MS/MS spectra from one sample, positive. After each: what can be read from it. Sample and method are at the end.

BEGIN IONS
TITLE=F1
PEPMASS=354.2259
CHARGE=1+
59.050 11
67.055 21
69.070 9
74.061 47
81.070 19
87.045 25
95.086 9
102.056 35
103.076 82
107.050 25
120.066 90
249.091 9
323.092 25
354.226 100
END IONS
Small ions: 120.066 C4H10NO3+, 107.050 C7H7O+, 103.076 C5H11O2+, 102.056 C4H8NO2+, 95.086 C7H11+, 87.045 C4H7O2+, 81.070 C6H9+, 74.061 C3H8NO+, 69.070 C5H9+, 67.055 C5H7+. Ranked ion formulas (unconfirmed): C17H31F3NO3+, score 0.20. Retention 14.3 min.

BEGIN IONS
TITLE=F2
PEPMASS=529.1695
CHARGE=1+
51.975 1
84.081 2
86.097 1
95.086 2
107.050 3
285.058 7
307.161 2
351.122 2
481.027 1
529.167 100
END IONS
Small ions: 107.050 C7H7O+, 95.086 C7H11+, 86.097 C5H12N+, 84.081 C5H10N+. Often a marker: 86.097 (leucine or isoleucine immonium), 84.081 (lysine or pipecolate immonium); isomers are possible. Retention 14.3 min.

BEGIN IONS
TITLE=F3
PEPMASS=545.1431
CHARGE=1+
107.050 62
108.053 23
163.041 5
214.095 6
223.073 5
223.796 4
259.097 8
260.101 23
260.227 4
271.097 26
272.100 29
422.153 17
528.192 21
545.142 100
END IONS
Ion formula C25H30KO11+; adduct and structure open. Another ion of the same compound would help confirm this. Retention 14.3 min.

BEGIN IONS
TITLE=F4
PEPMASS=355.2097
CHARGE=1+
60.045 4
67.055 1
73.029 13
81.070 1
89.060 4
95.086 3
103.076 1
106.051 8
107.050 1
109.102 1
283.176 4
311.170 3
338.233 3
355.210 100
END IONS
Ion formula probably C17H32NaO6+. Estimated probability 0.65. Retention 14.3 min.
Assigned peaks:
m/z 355.210 C17H32NaO6+ (precursor)
m/z 109.102 C8H13+
m/z 107.050 C7H7O+
m/z 103.076 C5H11O2+
m/z 95.086 C7H11+
m/z 89.060 C4H9O2+
m/z 81.070 C6H9+
m/z 73.029 C3H5O2+
m/z 67.055 C5H7+

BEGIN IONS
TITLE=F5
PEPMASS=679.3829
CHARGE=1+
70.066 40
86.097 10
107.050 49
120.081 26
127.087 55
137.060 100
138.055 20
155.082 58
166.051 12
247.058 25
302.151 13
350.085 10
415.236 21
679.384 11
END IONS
Small ions: 155.082 C7H11N2O2+, 127.087 C6H11N2O+, 120.081 C8H10N+, 107.050 C7H7O+, 86.097 C5H12N+, 70.066 C4H8N+. Often a marker: 120.081 (phenylalanine immonium), 70.066 (proline immonium); isomers are possible. Retention 14.3 min.

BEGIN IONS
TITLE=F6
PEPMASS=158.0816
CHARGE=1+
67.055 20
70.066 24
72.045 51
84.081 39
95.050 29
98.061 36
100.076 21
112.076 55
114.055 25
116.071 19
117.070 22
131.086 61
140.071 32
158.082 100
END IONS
Likely formula C7H11NO3 ([M+H]+, ion C7H12NO3+). Estimated probability 0.75. Retention 14.3 min.
Assigned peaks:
m/z 158.082 C7H12NO3+ (precursor)
m/z 140.071 C7H10NO2+ (H2O lost)
m/z 116.071 C5H10NO2+ (C2H2O lost)
m/z 114.055 C5H8NO2+ (C2H4O lost)
m/z 112.076 C6H10NO+ (CH2O2 lost)
m/z 100.076 C5H10NO+ (C2H2O2 lost)
m/z 98.061 C5H8NO+ (C2H4O2 lost)
m/z 95.050 C6H7O+ (CH5NO2 lost)
m/z 84.081 C5H10N+ (C2H2O3 lost)
m/z 72.045 C3H6NO+ (C4H6O2 lost)
m/z 70.066 C4H8N+ (C3H4O3 lost)
m/z 67.055 C5H7+ (C2H5NO3 lost)

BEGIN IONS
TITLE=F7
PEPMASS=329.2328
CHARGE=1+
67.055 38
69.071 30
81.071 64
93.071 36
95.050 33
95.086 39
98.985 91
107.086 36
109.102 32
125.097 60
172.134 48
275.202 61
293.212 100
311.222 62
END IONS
Tentatively the lipid FA 18:2;O3 (C18H32O5, [M+H]+). Estimated probability 0.55. Retention 14.3 min.
Assigned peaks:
m/z 293.212 C18H29O3+ (2 H2O lost)
m/z 275.202 C18H27O2+ (3 H2O lost)
m/z 125.097 C8H13O+
m/z 109.102 C8H13+
m/z 107.086 C8H11+
m/z 95.086 C7H11+
m/z 95.050 C6H7O+
m/z 93.071 C7H9+
m/z 81.071 C6H9+
m/z 69.071 C5H9+
m/z 67.055 C5H7+

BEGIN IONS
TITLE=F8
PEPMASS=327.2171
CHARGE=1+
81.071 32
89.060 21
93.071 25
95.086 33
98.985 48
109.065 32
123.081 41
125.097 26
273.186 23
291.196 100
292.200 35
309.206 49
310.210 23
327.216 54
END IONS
Neutral losses: H2O to 309.206, 2 H2O to 291.196, 3 H2O to 273.186. Small ions: 125.097 C8H13O+, 123.081 C8H11O+, 109.065 C7H9O+, 95.086 C7H11+, 93.071 C7H9+, 89.060 C4H9O2+, 81.071 C6H9+. Often a marker: 89.060 (polyethylene glycol unit); isomers are possible. Retention 14.3 min.

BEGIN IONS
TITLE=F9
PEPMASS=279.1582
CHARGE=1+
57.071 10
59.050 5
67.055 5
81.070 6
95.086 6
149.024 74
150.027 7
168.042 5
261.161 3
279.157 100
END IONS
Small ions: 149.024 C8H5O3+, 95.086 C7H11+, 81.070 C6H9+, 67.055 C5H7+, 59.050 C3H7O+. Often a marker: 149.024 (phthalate); isomers are possible. Retention 14.3 min.

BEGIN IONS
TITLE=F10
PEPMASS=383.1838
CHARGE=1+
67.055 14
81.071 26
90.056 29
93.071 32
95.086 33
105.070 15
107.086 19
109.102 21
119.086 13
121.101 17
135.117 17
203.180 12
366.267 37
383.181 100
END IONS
Small ions: 135.117 C10H15+, 121.101 C9H13+, 119.086 C9H11+, 109.102 C8H13+, 107.086 C8H11+, 105.070 C8H9+, 95.086 C7H11+, 93.071 C7H9+, 90.056 C3H8NO2+, 81.071 C6H9+, 67.055 C5H7+. Retention 14.3 min.

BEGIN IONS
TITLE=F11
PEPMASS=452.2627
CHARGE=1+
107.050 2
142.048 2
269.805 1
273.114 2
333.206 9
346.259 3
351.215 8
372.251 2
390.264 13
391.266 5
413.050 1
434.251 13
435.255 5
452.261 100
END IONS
Small ions: 107.050 C7H7O+. Retention 14.4 min.

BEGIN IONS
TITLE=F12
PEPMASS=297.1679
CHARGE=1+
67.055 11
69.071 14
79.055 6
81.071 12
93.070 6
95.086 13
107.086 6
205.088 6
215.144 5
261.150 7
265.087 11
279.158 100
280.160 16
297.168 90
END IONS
Likely formula C14H26O5 ([M+Na]+, ion C14H26NaO5+). Estimated probability 0.80. Retention 14.4 min.
Assigned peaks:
m/z 297.168 C14H26NaO5+ (precursor)
m/z 279.158 C14H24NaO4+ (H2O lost)
m/z 107.086 C8H11+
m/z 95.086 C7H11+
m/z 93.070 C7H9+
m/z 81.071 C6H9+
m/z 79.055 C6H7+
m/z 69.071 C5H9+
m/z 67.055 C5H7+

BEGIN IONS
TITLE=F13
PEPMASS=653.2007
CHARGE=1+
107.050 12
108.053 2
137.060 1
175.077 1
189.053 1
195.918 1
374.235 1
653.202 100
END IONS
Likely formula C32H38O12 ([M+K]+, ion C32H38KO12+). Another ion of the same compound would help confirm this. Estimated probability 0.75. Retention 14.4 min.
Assigned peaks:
m/z 653.202 C32H38KO12+ (precursor)
m/z 189.053 C6H14KO4+
m/z 175.077 C11H11O2+
m/z 137.060 C8H9O2+
m/z 107.050 C7H7O+

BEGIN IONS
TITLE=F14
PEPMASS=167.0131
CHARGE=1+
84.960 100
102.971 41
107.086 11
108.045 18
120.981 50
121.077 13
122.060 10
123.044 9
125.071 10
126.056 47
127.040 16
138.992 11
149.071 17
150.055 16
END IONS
Likely calcium adduct ion: CaC5H7N2O2+. Estimated probability 0.65. Retention 14.4 min.

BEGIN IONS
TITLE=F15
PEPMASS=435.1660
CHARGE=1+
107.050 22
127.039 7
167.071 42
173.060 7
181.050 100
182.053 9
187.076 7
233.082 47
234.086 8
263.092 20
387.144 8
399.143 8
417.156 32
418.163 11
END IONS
[M+H]+ of C22H26O9; a weak lead is Ciwujiatone, COc1cc(C(=O)C2COC(c3cc(OC)c(O)c(OC)c3)C2CO)cc(OC)c1O or something close to it. Likely class: Furanoid lignans. Estimated probability 0.52. Retention 14.4 min.
Candidates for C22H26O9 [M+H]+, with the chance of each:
Ciwujiatone, COc1cc(C(=O)C2COC(c3cc(OC)c(O)c(OC)c3)C2CO)cc(OC)c1O, p=30%
none of these, p=70%
Assigned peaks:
m/z 417.156 C22H25O8+ (H2O lost)
m/z 263.092 C14H15O5+
m/z 233.082 C13H13O4+
m/z 187.076 C12H11O2+
m/z 181.050 C9H9O4+
m/z 173.060 C11H9O2+
m/z 167.071 C9H11O3+
m/z 127.039 C6H7O3+
m/z 107.050 C7H7O+

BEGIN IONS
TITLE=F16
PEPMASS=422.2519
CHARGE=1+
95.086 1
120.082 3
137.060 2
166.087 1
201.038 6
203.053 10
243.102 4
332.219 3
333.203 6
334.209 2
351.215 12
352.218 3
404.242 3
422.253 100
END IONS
Likely formula C21H37NO6 ([M+Na]+, ion C21H37NNaO6+). Retention 14.4 min.

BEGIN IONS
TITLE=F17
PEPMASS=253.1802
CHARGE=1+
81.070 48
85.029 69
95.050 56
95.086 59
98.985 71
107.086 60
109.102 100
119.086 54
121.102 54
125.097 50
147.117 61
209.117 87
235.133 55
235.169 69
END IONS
Likely formula C15H24O3 ([M+H]+, ion C15H25O3+). Estimated probability 0.81. Retention 14.4 min.
Assigned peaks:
m/z 147.117 C11H15+
m/z 125.097 C8H13O+
m/z 121.102 C9H13+
m/z 119.086 C9H11+
m/z 109.102 C8H13+
m/z 107.086 C8H11+
m/z 95.086 C7H11+
m/z 95.050 C6H7O+
m/z 85.029 C4H5O2+
m/z 81.070 C6H9+

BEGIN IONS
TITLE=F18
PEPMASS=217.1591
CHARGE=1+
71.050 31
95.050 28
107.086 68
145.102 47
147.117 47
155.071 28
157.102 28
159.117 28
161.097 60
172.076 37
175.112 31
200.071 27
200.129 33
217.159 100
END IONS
Neutral losses: C3H6 to 175.112, C4H8 to 161.097. Small ions: 157.102 C12H13+, 147.117 C11H15+, 145.102 C11H13+, 107.086 C8H11+, 95.050 C6H7O+, 71.050 C4H7O+. Retention 14.4 min.

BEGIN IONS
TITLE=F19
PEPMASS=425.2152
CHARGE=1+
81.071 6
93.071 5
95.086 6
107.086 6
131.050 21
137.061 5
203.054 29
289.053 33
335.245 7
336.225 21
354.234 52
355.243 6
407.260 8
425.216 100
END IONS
Small ions: 107.086 C8H11+, 95.086 C7H11+, 81.071 C6H9+. Retention 14.4 min.

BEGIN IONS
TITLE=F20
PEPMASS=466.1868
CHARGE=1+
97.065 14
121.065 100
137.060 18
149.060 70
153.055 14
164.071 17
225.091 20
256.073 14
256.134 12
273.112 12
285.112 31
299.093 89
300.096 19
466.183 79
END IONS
Small ions: 121.065 C8H9O+, 97.065 C6H9O+. Retention 14.4 min.

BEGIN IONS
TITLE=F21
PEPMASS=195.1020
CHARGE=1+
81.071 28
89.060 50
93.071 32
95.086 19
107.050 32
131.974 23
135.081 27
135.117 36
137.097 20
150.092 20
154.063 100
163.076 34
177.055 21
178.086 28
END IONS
Likely Methoxyeugenol, C=CCc1cc(OC)c(O)c(OC)c1 or a close isomer (C11H14O3, [M+H]+). Estimated probability 0.73. Retention 14.4 min.
Candidates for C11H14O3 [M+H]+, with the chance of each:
Methoxyeugenol, C=CCc1cc(OC)c(O)c(OC)c1, p=21%
none of these, p=79%
Assigned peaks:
m/z 163.076 C10H11O2+ (CH4O lost)
m/z 154.063 C8H10O3+•
m/z 137.097 C9H13O+ (C2H2O2 lost)
m/z 135.081 C9H11O+ (C2H4O2 lost)
m/z 107.050 C7H7O+ (C4H8O2 lost)
m/z 95.086 C7H11+
m/z 93.071 C7H9+
m/z 81.071 C6H9+

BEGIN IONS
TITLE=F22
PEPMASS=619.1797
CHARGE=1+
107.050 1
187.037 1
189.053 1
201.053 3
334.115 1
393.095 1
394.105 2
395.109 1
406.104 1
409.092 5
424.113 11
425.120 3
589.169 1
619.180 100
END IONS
Likely formula C31H32O12 ([M+Na]+, ion C31H32NaO12+). Retention 14.5 min.

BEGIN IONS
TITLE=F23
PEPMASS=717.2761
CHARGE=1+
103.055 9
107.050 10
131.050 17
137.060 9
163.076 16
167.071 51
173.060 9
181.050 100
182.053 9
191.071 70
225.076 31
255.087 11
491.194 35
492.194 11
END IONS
Ion formula probably C36H45O15+. Estimated probability 0.74. Retention 14.5 min.
Assigned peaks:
m/z 491.194 C25H31O10+
m/z 255.087 C12H15O6+
m/z 225.076 C11H13O5+
m/z 191.071 C11H11O3+
m/z 181.050 C9H9O4+
m/z 173.060 C11H9O2+
m/z 167.071 C9H11O3+
m/z 163.076 C10H11O2+
m/z 137.060 C8H9O2+
m/z 131.050 C9H7O+
m/z 107.050 C7H7O+
m/z 103.055 C8H7+

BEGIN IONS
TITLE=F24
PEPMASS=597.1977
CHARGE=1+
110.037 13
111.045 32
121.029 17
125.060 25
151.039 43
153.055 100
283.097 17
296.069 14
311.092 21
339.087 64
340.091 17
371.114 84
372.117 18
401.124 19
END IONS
Ion formula probably C31H33O12+. Estimated probability 0.82. Retention 14.5 min.
Assigned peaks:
m/z 401.124 C21H21O8+
m/z 371.114 C20H19O7+
m/z 311.092 C18H15O5+
m/z 296.069 C17H12O5+•
m/z 283.097 C17H15O4+
m/z 153.055 C8H9O3+
m/z 151.039 C8H7O3+
m/z 125.060 C7H9O2+
m/z 121.029 C7H5O2+
m/z 111.045 C6H7O2+
m/z 110.037 C6H6O2+•

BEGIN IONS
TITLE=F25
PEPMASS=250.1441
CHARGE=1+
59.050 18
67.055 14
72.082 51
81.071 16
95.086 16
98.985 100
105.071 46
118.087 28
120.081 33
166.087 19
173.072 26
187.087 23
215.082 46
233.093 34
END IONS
Ion formula C14H20NO3+; adduct and structure open. Estimated probability 0.99. Retention 14.5 min.
Assigned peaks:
m/z 166.087 C9H12NO2+ (C5H8O lost)
m/z 120.081 C8H10N+
m/z 118.087 C5H12NO2+
m/z 105.071 C8H9+
m/z 95.086 C7H11+
m/z 81.071 C6H9+
m/z 72.082 C4H10N+
m/z 67.055 C5H7+
m/z 59.050 C3H7O+

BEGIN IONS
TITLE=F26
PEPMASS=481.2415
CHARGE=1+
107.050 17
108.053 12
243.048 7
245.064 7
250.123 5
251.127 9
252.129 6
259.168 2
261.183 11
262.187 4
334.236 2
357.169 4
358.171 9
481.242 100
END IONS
Likely formula C23H38O9 ([M+Na]+, ion C23H38NaO9+). Estimated probability 0.88. Retention 14.5 min.
Assigned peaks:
m/z 481.242 C23H38NaO9+ (precursor)
m/z 261.183 C15H26NaO2+
m/z 259.168 C15H24NaO2+
m/z 251.127 C12H20NaO4+
m/z 245.064 C8H14NaO7+
m/z 243.048 C8H12NaO7+
m/z 107.050 C7H7O+

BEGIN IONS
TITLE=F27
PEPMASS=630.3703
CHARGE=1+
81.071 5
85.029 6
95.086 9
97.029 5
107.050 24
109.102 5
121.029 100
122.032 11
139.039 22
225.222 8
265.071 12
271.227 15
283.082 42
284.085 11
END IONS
Ion formula probably C28H56NO14+. Another ion of the same compound would help confirm this. Estimated probability 0.66. Retention 14.5 min.
Assigned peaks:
m/z 283.082 C13H15O7+
m/z 271.227 C16H31O3+
m/z 265.071 C13H13O6+
m/z 225.222 C15H29O+
m/z 139.039 C7H7O3+
m/z 121.029 C7H5O2+
m/z 109.102 C8H13+
m/z 107.050 C7H7O+
m/z 97.029 C5H5O2+
m/z 95.086 C7H11+
m/z 85.029 C4H5O2+
m/z 81.071 C6H9+

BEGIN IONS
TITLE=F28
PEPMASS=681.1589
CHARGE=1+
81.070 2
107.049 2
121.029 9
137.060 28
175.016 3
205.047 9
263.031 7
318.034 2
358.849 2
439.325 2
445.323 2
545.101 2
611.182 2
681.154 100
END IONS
Small ions: 107.049 C7H7O+, 81.070 C6H9+. Ranked ion formulas (unconfirmed): C27H34N2NaO15S+, score 0.21. Retention 14.5 min.

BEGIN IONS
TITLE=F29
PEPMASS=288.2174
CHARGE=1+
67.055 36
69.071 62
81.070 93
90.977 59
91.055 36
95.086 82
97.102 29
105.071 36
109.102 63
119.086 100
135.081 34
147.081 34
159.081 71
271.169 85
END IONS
Likely formula C15H26O4 ([M+NH4]+, ion C15H30NO4+). Estimated probability 0.77. Retention 14.5 min.
Assigned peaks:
m/z 147.081 C10H11O+
m/z 135.081 C9H11O+
m/z 119.086 C9H11+
m/z 109.102 C8H13+
m/z 105.071 C8H9+
m/z 97.102 C7H13+
m/z 95.086 C7H11+
m/z 91.055 C7H7+
m/z 81.070 C6H9+
m/z 69.071 C5H9+
m/z 67.055 C5H7+

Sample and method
Organism or sample type: Cyrtopodium glutiniferum
Mass spectrometer: Q Exactive Plus
Preparation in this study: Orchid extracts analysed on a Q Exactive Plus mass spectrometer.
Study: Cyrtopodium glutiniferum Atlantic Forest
